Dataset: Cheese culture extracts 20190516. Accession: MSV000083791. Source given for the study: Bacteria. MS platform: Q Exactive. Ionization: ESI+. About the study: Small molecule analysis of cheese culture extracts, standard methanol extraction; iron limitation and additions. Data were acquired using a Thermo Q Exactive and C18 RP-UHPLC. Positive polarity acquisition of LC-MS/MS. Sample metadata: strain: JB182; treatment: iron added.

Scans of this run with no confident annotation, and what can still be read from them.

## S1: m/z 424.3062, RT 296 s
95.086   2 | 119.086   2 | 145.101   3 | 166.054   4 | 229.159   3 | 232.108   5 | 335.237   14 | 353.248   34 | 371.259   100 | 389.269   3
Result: [M+NH4]+ of C24H38O5; best candidate, uncertain: 3-Dehydrocholic acid, CC(CCC(=O)O)C1CCC2C3C(O)CC4CC(=O)CCC4(C)C3CC(O)C12C. Class: Steroids and steroid derivatives.
Possible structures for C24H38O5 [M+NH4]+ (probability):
3-Dehydrocholic acid, CC(CCC(=O)O)C1CCC2C3C(O)CC4CC(=O)CCC4(C)C3CC(O)C12C: 0.66
none of these: 0.34
Annotated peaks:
371.259 C24H35O3+
353.248 C24H33O2+
335.237 C24H31O+

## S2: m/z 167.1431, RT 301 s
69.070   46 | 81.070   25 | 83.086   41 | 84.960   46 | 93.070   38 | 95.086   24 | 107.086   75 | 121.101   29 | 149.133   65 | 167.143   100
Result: Likely formula C11H18O ([M+H]+, ion C11H19O+).
Annotated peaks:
167.143 C11H19O+ precursor
149.133 C11H17+
121.101 C9H13+
107.086 C8H11+
95.086 C7H11+
93.070 C7H9+
83.086 C6H11+
81.070 C6H9+
69.070 C5H9+

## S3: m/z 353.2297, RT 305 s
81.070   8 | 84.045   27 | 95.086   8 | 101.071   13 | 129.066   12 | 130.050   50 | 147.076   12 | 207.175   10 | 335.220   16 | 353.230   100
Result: Mass differences fit H2O to 335.220. Fragments with one fitting formula: 147.076 C5H11N2O3+, 130.050 C5H8NO3+, 129.066 C5H9N2O2+, 101.071 C4H9N2O+, 95.086 C7H11+, 84.045 C4H6NO+, 81.070 C6H9+. Often a marker: 84.045 (glutamate or glutamine fragment); isomers are possible.

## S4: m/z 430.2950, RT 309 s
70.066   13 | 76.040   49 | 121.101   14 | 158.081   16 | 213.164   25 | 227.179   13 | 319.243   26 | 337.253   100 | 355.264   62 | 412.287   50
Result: Mass differences fit C2H5NO2 to 355.264. Fragments with one fitting formula: 121.101 C9H13+, 76.040 C2H6NO2+, 70.066 C4H8N+.

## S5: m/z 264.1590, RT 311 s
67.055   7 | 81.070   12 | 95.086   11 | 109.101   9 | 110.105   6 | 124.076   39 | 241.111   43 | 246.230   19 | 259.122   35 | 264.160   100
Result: Fragments with one fitting formula: 124.076 C7H10NO+, 109.101 C8H13+, 95.086 C7H11+, 81.070 C6H9+, 67.055 C5H7+.

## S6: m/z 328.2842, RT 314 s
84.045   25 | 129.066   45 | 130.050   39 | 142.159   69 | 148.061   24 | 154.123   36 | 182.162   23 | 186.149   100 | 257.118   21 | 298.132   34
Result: Fragments with one fitting formula: 154.123 C9H16NO+, 142.159 C9H20N+, 130.050 C5H8NO3+, 84.045 C4H6NO+. Often a marker: 84.045 (glutamate or glutamine fragment); isomers are possible.

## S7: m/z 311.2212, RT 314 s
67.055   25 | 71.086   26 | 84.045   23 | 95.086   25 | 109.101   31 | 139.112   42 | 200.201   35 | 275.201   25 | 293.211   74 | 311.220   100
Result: Mass differences fit H2O to 293.211, 2 H2O to 275.201. Fragments with one fitting formula: 139.112 C9H15O+, 109.101 C8H13+, 95.086 C7H11+, 84.045 C4H6NO+, 71.086 C5H11+, 67.055 C5H7+. Often a marker: 84.045 (glutamate or glutamine fragment); isomers are possible.

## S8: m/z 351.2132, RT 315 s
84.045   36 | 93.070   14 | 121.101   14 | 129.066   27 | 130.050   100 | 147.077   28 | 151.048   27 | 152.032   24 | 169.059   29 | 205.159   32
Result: Fragments with one fitting formula: 147.077 C5H11N2O3+, 130.050 C5H8NO3+, 129.066 C5H9N2O2+, 121.101 C9H13+, 93.070 C7H9+, 84.045 C4H6NO+. Often a marker: 84.045 (glutamate or glutamine fragment); isomers are possible.

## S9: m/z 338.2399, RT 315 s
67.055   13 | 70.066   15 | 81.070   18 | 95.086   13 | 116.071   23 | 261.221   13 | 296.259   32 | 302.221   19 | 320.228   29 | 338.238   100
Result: Fragments with one fitting formula: 116.071 C5H10NO2+, 95.086 C7H11+, 81.070 C6H9+, 70.066 C4H8N+, 67.055 C5H7+. Often a marker: 70.066 (proline immonium); isomers are possible.

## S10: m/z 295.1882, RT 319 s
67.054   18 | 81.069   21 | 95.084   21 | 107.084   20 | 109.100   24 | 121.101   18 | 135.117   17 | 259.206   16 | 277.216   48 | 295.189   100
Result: The ion is C15H28NaO4+. Another ion of the same compound would help confirm this.

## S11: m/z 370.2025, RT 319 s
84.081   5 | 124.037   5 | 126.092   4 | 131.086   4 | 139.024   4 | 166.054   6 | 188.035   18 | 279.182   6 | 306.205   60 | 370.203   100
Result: Likely formula C17H33NO4S ([M+Na]+, ion C17H33NNaO4S+). Class: Carboxylic acids and derivatives. Another ion of the same compound would help confirm this.
Annotated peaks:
370.203 C17H33NNaO4S+ precursor
306.205 C16H29NNaO3+
166.054 C5H12NO3S+
131.086 C10H11+
126.092 C7H12NO+
124.037 C4H7NNaO2+
84.081 C5H10N+

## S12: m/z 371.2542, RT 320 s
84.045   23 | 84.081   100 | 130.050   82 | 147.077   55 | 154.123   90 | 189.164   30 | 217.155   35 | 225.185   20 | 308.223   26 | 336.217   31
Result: Likely formula C19H34N2O5 ([M+H]+, ion C19H35N2O5+). Class: Carboxylic acids and derivatives.
Possible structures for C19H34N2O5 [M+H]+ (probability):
CCCCCCCC(=O)CCCCCC(=O)NC(CCC(N)=O)C(=O)O (in silico): 0.05
CCCCCCCCCCCC(=O)CC(=O)NC(CCC(N)=O)C(=O)O (in silico): 0.04
CCCCC(=O)CCCCCCCCC(=O)NC(CCC(N)=O)C(=O)O (in silico): 0.03
none of these: 0.88
Annotated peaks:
336.217 C19H30NO4+
308.223 C18H30NO3+
225.185 C14H25O2+
217.155 C10H21N2O3+
189.164 C14H21+
154.123 C9H16NO+
147.077 C5H11N2O3+
130.050 C5H8NO3+
84.081 C5H10N+
84.045 C4H6NO+

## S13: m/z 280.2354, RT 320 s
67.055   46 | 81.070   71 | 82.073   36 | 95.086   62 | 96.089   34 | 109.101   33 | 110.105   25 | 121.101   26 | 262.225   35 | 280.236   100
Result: The ion is C18H31O2+. Class: Fatty Acyls. What was isolated is the M+1 isotope of that ion.

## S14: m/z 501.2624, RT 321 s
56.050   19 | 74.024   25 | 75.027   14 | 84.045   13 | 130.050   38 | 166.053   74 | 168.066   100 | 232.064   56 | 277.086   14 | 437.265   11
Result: Candidate ion formulas, none certain: C24H41N2O7S+ 0.09. Fragments with one fitting formula: 168.066 C8H10NO3+, 130.050 C5H8NO3+, 84.045 C4H6NO+, 74.024 C2H4NO2+, 56.050 C3H6N+.

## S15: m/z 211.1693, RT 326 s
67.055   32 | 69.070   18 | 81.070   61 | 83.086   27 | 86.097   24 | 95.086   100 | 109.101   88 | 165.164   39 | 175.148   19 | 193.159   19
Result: Mass differences fit H2O to 193.159, 2 H2O to 175.148, CH2O2 to 165.164. Fragments with one fitting formula: 165.164 C12H21+, 109.101 C8H13+, 95.086 C7H11+, 83.086 C6H11+, 81.070 C6H9+, 69.070 C5H9+, 67.055 C5H7+.

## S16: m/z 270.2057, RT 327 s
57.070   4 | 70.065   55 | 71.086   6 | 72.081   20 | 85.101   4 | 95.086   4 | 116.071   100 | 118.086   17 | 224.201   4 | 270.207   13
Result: Likely formula C15H27NO3 ([M+H]+, ion C15H28NO3+). Class: Carboxylic acids and derivatives.
Possible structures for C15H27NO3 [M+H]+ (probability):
1-decanoylpyrrolidine-2-carboxylic acid, CCCCCCCCCC(=O)N1CCCC1C(=O)O: 0.30
none of these: 0.70
Annotated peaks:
270.207 C15H28NO3+ precursor
224.201 C14H26NO+
118.086 C5H12NO2+
116.071 C5H10NO2+
72.081 C4H10N+
71.086 C5H11+
70.065 C4H8N+

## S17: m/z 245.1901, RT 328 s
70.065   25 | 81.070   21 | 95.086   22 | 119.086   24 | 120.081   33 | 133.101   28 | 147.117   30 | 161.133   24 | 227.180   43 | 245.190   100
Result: Mass differences fit H2O to 227.180. Fragments with one fitting formula: 161.133 C12H17+, 147.117 C11H15+, 133.101 C10H13+, 119.086 C9H11+, 95.086 C7H11+, 81.070 C6H9+.

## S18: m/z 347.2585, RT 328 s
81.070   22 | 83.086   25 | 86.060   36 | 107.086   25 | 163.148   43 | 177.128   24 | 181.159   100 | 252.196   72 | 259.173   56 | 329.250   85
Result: Ion formula probably C22H35O3+.
Annotated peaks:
181.159 C12H21O+
177.128 C12H17O+
163.148 C12H19+
107.086 C8H11+
83.086 C6H11+
81.070 C6H9+

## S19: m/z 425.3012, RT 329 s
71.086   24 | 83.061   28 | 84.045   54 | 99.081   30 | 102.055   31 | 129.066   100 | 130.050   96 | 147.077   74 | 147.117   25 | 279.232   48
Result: Likely formula C23H40N2O5 ([M+H]+, ion C23H41N2O5+). Class: Carboxylic acids and derivatives.
Annotated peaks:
279.232 C18H31O2+
147.117 C11H15+
147.077 C5H11N2O3+
130.050 C5H8NO3+
129.066 C5H9N2O2+
102.055 C4H8NO2+
99.081 C6H11O+
84.045 C4H6NO+
83.061 C4H7N2+
71.086 C5H11+

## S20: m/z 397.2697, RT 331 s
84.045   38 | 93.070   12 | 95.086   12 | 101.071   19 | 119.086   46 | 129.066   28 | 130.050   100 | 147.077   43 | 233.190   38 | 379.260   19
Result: Likely formula C21H36N2O5 ([M+H]+, ion C21H37N2O5+). Class: Carboxylic acids and derivatives.
Annotated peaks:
379.260 C21H35N2O4+
233.190 C16H25O+
147.077 C5H11N2O3+
130.050 C5H8NO3+
129.066 C5H9N2O2+
119.086 C9H11+
101.071 C4H9N2O+
95.086 C7H11+
93.070 C7H9+
84.045 C4H6NO+

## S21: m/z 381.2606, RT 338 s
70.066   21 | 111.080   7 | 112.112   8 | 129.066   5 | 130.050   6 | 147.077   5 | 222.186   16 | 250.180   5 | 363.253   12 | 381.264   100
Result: Fragments with one fitting formula: 147.077 C5H11N2O3+, 130.050 C5H8NO3+, 129.066 C5H9N2O2+, 112.112 C7H14N+, 111.080 C7H11O+, 70.066 C4H8N+. Often a marker: 70.066 (proline immonium); isomers are possible.

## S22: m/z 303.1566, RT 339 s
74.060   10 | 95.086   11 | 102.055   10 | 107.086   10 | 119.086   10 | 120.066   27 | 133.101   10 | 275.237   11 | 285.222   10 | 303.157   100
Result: Ion formula probably C16H24NaO4+. Another ion of the same compound would help confirm this.
Annotated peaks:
303.157 C16H24NaO4+ precursor
133.101 C10H13+
119.086 C9H11+
107.086 C8H11+
95.086 C7H11+

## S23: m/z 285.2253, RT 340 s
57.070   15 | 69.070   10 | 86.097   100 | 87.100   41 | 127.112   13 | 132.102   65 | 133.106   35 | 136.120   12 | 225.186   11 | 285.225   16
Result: Ion formula probably C16H30NO3+. What was isolated is the M+1 isotope of that ion.

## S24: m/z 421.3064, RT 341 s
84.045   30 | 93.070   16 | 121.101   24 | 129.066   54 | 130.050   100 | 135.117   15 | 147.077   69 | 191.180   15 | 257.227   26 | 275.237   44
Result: Likely formula C24H40N2O4 ([M+H]+, ion C24H41N2O4+). Class: Carboxylic acids and derivatives.
Annotated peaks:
275.237 C19H31O+
257.227 C19H29+
191.180 C14H23+
147.077 C5H11N2O3+
135.117 C10H15+
130.050 C5H8NO3+
129.066 C5H9N2O2+
121.101 C9H13+
93.070 C7H9+
84.045 C4H6NO+

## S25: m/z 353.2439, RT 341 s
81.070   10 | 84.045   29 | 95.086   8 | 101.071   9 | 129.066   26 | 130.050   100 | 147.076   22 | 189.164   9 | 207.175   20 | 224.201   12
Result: Likely formula C19H32N2O4 ([M+H]+, ion C19H33N2O4+). Class: Carboxylic acids and derivatives.
Annotated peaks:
224.201 C14H26NO+
207.175 C14H23O+
189.164 C14H21+
147.076 C5H11N2O3+
130.050 C5H8NO3+
129.066 C5H9N2O2+
101.071 C4H9N2O+
95.086 C7H11+
84.045 C4H6NO+
81.070 C6H9+

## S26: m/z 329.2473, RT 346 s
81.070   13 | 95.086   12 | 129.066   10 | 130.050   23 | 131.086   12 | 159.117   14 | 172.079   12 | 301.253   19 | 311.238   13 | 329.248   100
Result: Mass differences fit CO to 301.253. Fragments with one fitting formula: 159.117 C12H15+, 131.086 C10H11+, 129.066 C5H9N2O2+, 95.086 C7H11+, 81.070 C6H9+.

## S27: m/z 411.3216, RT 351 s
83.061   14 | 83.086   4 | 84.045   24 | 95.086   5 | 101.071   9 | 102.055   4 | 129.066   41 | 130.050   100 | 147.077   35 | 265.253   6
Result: Tentatively the lipid FA 18:1 amide of glutamine (C23H42N2O4, [M+H]+).
Annotated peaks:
265.253 C18H33O+
147.077 C5H11N2O3+
130.050 C5H8NO3+
129.066 C5H9N2O2+
102.055 C4H8NO2+
101.071 C4H9N2O+
95.086 C7H11+
84.045 C4H6NO+
83.086 C6H11+
83.061 C4H7N2+

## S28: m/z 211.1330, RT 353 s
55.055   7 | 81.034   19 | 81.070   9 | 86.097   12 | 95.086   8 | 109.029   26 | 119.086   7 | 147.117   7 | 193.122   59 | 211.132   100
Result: Mass differences fit H2O to 193.122, CH2O2 + H2O to 147.117. Fragments with one fitting formula: 147.117 C11H15+, 119.086 C9H11+, 109.029 C6H5O2+, 95.086 C7H11+, 86.097 C5H12N+, 81.070 C6H9+, 81.034 C5H5O+, 55.055 C4H7+. Often a marker: 86.097 (leucine or isoleucine immonium); isomers are possible.

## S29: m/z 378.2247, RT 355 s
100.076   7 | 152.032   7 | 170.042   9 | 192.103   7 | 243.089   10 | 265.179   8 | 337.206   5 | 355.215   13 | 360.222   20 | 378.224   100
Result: Ion formula probably C19H33NNaO5+. Another ion of the same compound would help confirm this.

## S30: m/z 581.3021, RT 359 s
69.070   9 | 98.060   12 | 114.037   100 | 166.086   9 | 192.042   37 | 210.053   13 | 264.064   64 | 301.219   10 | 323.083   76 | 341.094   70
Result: Fragments with one fitting formula: 98.060 C5H8NO+, 69.070 C5H9+.
